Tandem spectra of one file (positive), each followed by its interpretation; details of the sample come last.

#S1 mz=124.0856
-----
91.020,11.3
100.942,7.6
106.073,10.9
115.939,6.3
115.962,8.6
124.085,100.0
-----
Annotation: Ion formula C6H10N3+; adduct and structure open. A better scan would help confirm this. Elutes at 11.7 min.

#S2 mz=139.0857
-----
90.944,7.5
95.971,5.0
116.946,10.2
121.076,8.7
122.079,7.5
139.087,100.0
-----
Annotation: Ion formula C7H11N2O+; adduct and structure open. A better scan would help confirm this. Elutes at 11.5 min.

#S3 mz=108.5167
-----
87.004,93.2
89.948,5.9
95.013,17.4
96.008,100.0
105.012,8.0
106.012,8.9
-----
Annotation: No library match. Formula: undetermined. Elutes at 11.3 min.

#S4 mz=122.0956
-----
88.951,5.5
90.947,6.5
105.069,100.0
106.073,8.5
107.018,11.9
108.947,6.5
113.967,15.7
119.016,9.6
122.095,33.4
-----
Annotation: Tentative composition C8H12N+. (p = 0.75). Elutes at 11.5 min.
Fragment ions: 105.069 C8H9+ (NH3 lost); 122.095 precursor

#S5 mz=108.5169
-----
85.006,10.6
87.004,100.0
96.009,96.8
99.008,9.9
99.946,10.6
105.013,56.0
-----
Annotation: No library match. Formula: undetermined. Elutes at 11.4 min.

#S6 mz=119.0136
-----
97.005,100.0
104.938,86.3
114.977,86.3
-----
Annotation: Reads as inorganic or metal-containing ion. A better scan would help confirm this. (p = 0.67). Elutes at 11.4 min.

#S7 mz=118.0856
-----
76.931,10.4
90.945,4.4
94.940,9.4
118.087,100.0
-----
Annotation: Tentative composition C5H12NO2+. A better scan would help confirm this. Elutes at 11.7 min.

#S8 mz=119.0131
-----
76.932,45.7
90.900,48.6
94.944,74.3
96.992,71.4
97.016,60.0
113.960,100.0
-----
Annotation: Reads as inorganic or metal-containing ion. A better scan would help confirm this. (p = 0.77). Elutes at 11.5 min.

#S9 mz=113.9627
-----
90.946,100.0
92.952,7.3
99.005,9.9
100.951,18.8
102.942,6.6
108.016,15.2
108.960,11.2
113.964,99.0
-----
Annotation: Reads as inorganic or metal-containing ion. (p = 0.80). Elutes at 11.6 min.

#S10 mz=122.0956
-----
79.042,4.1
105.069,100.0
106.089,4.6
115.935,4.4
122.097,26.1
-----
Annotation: Tentative composition C8H12N+. (p = 0.88). Elutes at 11.5 min.
Fragment ions: 105.069 C8H9+ (NH3 lost); 122.097 precursor

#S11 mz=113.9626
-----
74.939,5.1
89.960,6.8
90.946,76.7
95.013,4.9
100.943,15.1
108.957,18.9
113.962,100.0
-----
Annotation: Probably not a sample metabolite as such: iron adduct ion, FeC2H4NO+. A better scan would help confirm this. (p = 0.88). Elutes at 11.3 min.

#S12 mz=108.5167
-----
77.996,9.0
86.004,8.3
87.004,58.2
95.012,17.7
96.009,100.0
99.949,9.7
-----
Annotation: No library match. Formula: undetermined. Elutes at 11.4 min.

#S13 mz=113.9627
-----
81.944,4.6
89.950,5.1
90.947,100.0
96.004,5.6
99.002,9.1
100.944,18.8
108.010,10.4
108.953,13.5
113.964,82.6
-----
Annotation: Probably not a sample metabolite as such: iron adduct ion, FeC2H4NO+. A better scan would help confirm this. (p = 0.93). Elutes at 11.5 min.

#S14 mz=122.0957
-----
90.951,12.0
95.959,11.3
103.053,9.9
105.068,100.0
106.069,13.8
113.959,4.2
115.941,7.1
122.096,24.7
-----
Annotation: Ion formula C8H12N+; adduct and structure open. Likely class: Benzene and substituted derivatives. A better scan would help confirm this. (p = 0.98). Elutes at 11.6 min.
Fragment ions: 105.068 C8H9+ (NH3 lost); 122.096 precursor

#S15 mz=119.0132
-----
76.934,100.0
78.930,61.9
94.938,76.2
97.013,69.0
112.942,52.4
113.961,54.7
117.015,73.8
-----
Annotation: Reads as inorganic or metal-containing ion. A better scan would help confirm this. (p = 0.75). Elutes at 11.5 min.

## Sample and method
Species named by the depositors: Escherichia coli
Instrument: maXis 4G
Preparation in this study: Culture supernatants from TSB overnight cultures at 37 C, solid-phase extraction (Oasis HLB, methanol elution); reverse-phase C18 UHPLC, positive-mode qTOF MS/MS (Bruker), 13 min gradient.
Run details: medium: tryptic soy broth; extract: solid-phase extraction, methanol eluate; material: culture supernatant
Project: AMG Bloom Attack
Tags: bacteria, cultures, bloom
Repository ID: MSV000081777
